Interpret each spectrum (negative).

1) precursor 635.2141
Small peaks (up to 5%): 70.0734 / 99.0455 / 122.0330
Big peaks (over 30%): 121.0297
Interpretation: Ion formula probably C34H35O12-. Collision energy 27.5.
Fragment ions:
- 121.0297: C7H5O2-

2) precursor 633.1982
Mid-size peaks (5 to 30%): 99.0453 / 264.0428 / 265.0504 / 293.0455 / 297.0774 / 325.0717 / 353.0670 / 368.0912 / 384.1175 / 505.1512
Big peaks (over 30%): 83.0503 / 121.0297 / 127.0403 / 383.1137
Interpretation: Ion formula probably C34H33O12-. Collision energy 27.5.
Fragment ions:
- 83.0503: C5H7O-
- 99.0453: C5H7O2-
- 121.0297: C7H5O2-
- 127.0403: C6H7O3-
- 265.0504: C16H9O4-
- 293.0455: C17H9O5-
- 297.0774: C17H13O5-
- 325.0717: C18H13O6-
- 353.0670: C19H13O7-
- 383.1137: C21H19O7-
- 505.1512: C28H25O9-

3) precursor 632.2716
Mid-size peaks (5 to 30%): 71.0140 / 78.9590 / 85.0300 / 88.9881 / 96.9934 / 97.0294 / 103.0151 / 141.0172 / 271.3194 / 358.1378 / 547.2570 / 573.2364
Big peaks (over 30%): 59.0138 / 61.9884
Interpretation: Ion formula probably C32H42NO12-. Collision energy 27.5.
Fragment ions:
- 59.0138: C2H3O2-
- 71.0140: C3H3O2-
- 85.0300: C4H5O2-
- 88.9881: C2HO4-
- 96.9934: C4HO3-
- 97.0294: C5H5O2-
- 547.2570: C29H39O10- (C3H3NO2 lost)
- 573.2364: C30H37O11- (C2H5NO lost)

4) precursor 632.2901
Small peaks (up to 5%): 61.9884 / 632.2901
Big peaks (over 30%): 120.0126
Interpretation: Ion formula probably C33H46NO9S-. Collision energy 27.5.
Fragment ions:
- 120.0126: C3H6NO2S-
- 632.2901: C33H46NO9S- precursor

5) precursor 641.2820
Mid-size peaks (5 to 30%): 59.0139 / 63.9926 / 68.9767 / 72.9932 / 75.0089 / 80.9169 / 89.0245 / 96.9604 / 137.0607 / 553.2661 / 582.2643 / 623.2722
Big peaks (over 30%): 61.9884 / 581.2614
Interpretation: Ion formula probably C31H45O14-. Collision energy 27.5.
Fragment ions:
- 59.0139: C2H3O2-
- 72.9932: C2HO3-
- 75.0089: C2H3O3-
- 89.0245: C3H5O3-
- 137.0607: C8H9O2-
- 553.2661: C28H41O11- (C3H4O3 lost)
- 581.2614: C29H41O12- (C2H4O2 lost)
- 623.2722: C31H43O13- (H2O lost)

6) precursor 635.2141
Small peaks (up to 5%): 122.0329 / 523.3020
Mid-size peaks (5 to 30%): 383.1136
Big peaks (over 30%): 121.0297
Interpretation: Likely formula C34H36O12 ([M-H]-, ion C34H35O12-). Collision energy 27.5.
Fragment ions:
- 121.0297: C7H5O2-
- 383.1136: C21H19O7-

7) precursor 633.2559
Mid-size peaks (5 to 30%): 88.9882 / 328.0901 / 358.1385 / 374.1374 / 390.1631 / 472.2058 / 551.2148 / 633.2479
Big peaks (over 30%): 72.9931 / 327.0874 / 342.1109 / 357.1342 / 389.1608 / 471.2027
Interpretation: Ion formula probably C32H41O13-. Collision energy 27.5.
Fragment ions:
- 72.9931: C2HO3-
- 88.9882: C2HO4-
- 327.0874: C18H15O6-
- 342.1109: C19H18O6-•
- 357.1342: C20H21O6-
- 374.1374: C20H22O7-•
- 389.1608: C21H25O7-
- 471.2027: C26H31O8-
- 551.2148: C27H35O12- (C5H6O lost)

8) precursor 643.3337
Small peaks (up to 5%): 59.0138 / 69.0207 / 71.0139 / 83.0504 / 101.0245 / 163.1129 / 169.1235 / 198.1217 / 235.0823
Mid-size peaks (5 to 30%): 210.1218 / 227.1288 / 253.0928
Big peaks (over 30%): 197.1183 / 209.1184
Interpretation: Likely formula C32H52O13 ([M-H]-, ion C32H51O13-). Collision energy 27.5.
Fragment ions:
- 83.0504: C5H7O-
- 169.1235: C10H17O2-
- 197.1183: C11H17O3-
- 209.1184: C12H17O3-
- 227.1288: C12H19O4-
- 253.0928: C9H17O8-

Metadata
Organism listed for the study: Schisandra chinensis
Instrument: Q Exactive
Title: Reference metabolome of Schisandra chinensis, several tissues, redundant spectra removed
